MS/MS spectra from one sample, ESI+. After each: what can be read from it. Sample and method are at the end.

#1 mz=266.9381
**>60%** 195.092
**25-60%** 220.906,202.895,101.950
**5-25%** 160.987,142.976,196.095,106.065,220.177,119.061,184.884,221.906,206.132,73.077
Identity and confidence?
No annotation. Observed at 2691 s.

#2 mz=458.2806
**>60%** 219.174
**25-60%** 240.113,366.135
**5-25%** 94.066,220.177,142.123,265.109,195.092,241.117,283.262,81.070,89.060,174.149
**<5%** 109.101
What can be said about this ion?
By mass alone: 174.149 C9H20NO2+, 142.123 C8H16NO+, 94.066 C6H8N+, 89.060 C4H9O2+, 81.070 C6H9+. Observed at 2689 s.

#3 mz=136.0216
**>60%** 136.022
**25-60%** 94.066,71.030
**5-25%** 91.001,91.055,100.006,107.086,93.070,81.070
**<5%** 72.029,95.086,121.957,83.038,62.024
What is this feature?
Ion formula probably C7H6NS+. The call may need more than this one scan. Much of the strong signal is not assigned to this ion. Observed at 2691 s.

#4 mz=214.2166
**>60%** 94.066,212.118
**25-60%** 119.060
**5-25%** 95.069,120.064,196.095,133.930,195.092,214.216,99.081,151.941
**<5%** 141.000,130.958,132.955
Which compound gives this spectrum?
Ion formula probably C13H28NO+. Observed at 2689 s.

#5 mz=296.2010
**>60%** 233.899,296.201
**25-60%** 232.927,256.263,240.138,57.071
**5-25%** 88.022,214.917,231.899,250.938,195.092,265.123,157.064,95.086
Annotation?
Precursor loses C4H8 to 240.138. By mass alone: 95.086 C7H11+. Observed at 2688 s.

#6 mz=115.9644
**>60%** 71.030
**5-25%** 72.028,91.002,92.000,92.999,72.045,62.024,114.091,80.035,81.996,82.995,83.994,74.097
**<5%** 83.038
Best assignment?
Unassigned. Observed at 2690 s.

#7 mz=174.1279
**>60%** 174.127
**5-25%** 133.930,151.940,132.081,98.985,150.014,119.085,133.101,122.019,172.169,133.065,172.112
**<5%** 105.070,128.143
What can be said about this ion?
Ion formula probably C12H16N+. Possibly formed in the source. Observed at 2688 s.

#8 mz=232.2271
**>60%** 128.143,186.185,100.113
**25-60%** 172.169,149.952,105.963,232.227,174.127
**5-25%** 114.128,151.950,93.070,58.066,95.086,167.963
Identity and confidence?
Ion formula probably C13H30NO2+. Observed at 2688 s.

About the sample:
Organism: Nelumbo nucifera
MS platform: Q Exactive
Study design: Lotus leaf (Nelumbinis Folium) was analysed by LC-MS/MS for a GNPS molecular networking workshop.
Sample: method: Q Exactive; material: leaf
Data set: Workshop molecular network
